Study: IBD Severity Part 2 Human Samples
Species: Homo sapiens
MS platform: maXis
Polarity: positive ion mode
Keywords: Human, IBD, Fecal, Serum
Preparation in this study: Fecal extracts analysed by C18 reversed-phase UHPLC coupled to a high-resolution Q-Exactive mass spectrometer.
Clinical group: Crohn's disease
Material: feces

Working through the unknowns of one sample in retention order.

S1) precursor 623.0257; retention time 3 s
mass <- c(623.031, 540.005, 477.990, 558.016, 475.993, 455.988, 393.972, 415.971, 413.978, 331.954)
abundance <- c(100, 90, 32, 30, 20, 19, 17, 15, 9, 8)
Likely inorganic or metal-containing ion. Estimated probability 0.80.

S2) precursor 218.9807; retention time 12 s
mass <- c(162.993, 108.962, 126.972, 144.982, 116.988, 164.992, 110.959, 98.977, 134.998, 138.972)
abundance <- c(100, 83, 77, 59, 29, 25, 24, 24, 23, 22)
Likely inorganic or metal-containing ion. Estimated probability 0.80.

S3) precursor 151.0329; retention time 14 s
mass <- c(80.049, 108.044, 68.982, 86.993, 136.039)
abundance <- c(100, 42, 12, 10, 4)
C7H7N2S+; most likely C7H6N2S as [M+H]+. No structure assigned. Estimated probability 0.71.
Structure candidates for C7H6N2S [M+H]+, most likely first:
- 0.34 2-Aminobenzothiazole, Nc1nc2ccccc2s1
- 0.66 other
Assigned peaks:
- 80.049: C5H6N+

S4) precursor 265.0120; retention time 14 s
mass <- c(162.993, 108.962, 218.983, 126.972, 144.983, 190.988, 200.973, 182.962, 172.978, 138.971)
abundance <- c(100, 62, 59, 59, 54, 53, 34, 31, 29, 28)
Likely inorganic or metal-containing ion. Estimated probability 0.80.

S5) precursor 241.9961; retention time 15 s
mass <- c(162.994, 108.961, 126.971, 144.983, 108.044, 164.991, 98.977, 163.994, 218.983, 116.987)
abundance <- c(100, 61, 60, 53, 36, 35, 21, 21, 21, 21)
Likely inorganic or metal-containing ion. Estimated probability 0.80.

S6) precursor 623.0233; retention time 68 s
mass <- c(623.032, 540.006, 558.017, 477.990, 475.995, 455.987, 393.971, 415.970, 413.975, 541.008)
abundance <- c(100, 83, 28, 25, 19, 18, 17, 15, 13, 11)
Likely inorganic or metal-containing ion. Estimated probability 0.80.

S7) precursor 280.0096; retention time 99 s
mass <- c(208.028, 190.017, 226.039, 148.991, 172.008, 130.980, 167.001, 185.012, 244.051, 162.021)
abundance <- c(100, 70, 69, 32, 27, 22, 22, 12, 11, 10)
Likely metal adduct ion. Estimated probability 0.79.

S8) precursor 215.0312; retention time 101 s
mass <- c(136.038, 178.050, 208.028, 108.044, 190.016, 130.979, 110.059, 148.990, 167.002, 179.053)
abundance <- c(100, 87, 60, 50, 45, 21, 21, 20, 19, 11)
Likely calcium adduct ion: CaC6H11N2O4+. Estimated probability 0.74.

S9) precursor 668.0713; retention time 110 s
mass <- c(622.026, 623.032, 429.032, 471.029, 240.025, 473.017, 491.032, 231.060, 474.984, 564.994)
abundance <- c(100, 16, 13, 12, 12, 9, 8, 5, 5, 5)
Best ion formula, uncertain: C30H27BrN3O8S+. Estimated probability 0.55.
Assigned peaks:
- 622.026: C28H21BrN3O7S+
- 564.994: C27H18BrO7S+

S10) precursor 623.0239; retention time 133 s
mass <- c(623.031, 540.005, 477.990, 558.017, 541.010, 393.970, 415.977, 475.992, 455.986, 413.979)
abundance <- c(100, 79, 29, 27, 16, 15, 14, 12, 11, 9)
Likely inorganic or metal-containing ion. Estimated probability 0.80.

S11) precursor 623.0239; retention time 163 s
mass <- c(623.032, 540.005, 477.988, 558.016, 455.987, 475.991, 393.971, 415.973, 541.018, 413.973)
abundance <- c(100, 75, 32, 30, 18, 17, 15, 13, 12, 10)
Likely inorganic or metal-containing ion. Estimated probability 0.80.

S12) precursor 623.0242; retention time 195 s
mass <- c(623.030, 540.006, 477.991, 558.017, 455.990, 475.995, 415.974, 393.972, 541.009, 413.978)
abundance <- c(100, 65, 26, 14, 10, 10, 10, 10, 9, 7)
Likely inorganic or metal-containing ion. Estimated probability 0.80.

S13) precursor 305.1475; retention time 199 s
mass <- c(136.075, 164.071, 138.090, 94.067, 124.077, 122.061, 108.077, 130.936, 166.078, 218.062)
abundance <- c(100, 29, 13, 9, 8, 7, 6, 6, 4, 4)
C16H21N2O4+; most likely C16H20N2O4 as [M+H]+. No structure assigned. Estimated probability 0.76.
Assigned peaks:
- 164.071: C9H10NO2+
- 138.090: C8H12NO+
- 136.075: C8H10NO+
- 122.061: C7H8NO+

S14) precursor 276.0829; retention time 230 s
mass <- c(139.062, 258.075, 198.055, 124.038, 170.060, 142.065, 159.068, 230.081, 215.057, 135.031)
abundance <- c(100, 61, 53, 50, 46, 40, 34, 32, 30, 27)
Likely calcium adduct ion: CaC8H18N3O5+. Estimated probability 0.62.

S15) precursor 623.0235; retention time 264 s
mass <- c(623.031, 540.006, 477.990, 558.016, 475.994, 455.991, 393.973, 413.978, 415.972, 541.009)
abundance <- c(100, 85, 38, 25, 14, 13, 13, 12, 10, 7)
Likely inorganic or metal-containing ion. Estimated probability 0.80.

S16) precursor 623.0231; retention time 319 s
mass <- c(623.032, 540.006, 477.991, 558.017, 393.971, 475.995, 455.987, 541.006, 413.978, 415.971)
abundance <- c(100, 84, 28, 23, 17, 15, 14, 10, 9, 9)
Likely inorganic or metal-containing ion. Estimated probability 0.80.

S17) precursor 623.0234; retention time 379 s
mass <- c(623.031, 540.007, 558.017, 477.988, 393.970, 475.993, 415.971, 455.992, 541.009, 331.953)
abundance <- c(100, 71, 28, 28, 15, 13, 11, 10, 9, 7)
Likely inorganic or metal-containing ion. Estimated probability 0.80.

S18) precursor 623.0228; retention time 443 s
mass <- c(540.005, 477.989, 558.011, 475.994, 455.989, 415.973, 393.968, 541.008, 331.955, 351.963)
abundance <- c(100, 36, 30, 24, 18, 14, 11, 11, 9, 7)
Likely inorganic or metal-containing ion. Estimated probability 0.80.

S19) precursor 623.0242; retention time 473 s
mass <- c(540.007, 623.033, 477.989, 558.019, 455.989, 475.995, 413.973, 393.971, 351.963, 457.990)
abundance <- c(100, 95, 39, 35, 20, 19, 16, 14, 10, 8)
Likely inorganic or metal-containing ion. Estimated probability 0.80.

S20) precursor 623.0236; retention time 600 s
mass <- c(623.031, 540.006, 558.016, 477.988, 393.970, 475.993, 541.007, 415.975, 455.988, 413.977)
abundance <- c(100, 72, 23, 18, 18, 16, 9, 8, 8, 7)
Likely inorganic or metal-containing ion. Estimated probability 0.80.

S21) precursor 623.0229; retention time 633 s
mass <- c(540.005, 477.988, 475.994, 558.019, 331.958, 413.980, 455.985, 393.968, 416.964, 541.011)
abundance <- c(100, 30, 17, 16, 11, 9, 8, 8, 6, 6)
Likely inorganic or metal-containing ion. Estimated probability 0.80.

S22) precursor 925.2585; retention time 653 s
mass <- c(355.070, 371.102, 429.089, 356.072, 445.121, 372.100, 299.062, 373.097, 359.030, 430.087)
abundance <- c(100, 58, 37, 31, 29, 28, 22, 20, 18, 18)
Likely siloxane background ion. Estimated probability 0.95.

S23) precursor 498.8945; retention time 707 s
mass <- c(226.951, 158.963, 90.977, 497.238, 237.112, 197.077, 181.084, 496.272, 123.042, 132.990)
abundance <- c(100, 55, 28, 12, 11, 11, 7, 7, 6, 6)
Likely inorganic or metal-containing ion. Estimated probability 0.80.

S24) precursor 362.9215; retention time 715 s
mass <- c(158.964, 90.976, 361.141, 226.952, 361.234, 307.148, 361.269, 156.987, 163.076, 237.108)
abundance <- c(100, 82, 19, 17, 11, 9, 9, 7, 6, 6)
Likely inorganic or metal-containing ion. Estimated probability 0.80.

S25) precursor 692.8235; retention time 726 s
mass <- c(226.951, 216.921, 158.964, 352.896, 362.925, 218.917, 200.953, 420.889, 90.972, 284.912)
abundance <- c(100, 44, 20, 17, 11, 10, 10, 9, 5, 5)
Likely inorganic or metal-containing ion. Estimated probability 0.80.

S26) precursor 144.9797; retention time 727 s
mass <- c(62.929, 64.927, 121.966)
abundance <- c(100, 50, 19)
Likely inorganic or metal-containing ion. Estimated probability 0.80.

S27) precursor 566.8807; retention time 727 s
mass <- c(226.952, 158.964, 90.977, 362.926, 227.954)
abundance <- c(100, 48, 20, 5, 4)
Likely inorganic or metal-containing ion. Estimated probability 0.80.

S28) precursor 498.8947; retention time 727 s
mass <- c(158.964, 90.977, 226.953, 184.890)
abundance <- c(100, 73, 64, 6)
Likely salt cluster ion: C7H3O10F6Na6+. Estimated probability 0.96.

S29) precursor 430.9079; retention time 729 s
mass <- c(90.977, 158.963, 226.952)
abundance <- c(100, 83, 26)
Likely inorganic or metal-containing ion. Estimated probability 0.80.

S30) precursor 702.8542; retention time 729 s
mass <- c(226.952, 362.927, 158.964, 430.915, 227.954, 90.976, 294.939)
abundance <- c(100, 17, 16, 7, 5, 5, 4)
Likely salt cluster ion: C7H9N2O21Na9K+. Estimated probability 0.57.

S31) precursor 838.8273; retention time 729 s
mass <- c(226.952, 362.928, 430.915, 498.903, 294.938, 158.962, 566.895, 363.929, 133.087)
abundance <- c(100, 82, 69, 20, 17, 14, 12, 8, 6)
Likely salt cluster ion: C12H8O20F6Na11+. Estimated probability 0.89.

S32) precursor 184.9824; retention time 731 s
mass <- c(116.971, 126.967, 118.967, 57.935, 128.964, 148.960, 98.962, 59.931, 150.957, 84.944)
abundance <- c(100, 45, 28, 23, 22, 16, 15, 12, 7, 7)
Likely inorganic or metal-containing ion. Estimated probability 0.80.

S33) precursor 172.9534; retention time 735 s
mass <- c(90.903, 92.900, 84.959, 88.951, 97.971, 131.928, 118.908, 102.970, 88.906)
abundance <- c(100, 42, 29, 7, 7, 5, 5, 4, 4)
Likely inorganic or metal-containing ion. Estimated probability 0.80.

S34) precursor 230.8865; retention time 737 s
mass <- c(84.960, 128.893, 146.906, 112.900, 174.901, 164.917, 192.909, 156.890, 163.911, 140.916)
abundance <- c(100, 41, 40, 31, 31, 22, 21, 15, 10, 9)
Likely inorganic or metal-containing ion. Estimated probability 0.80.
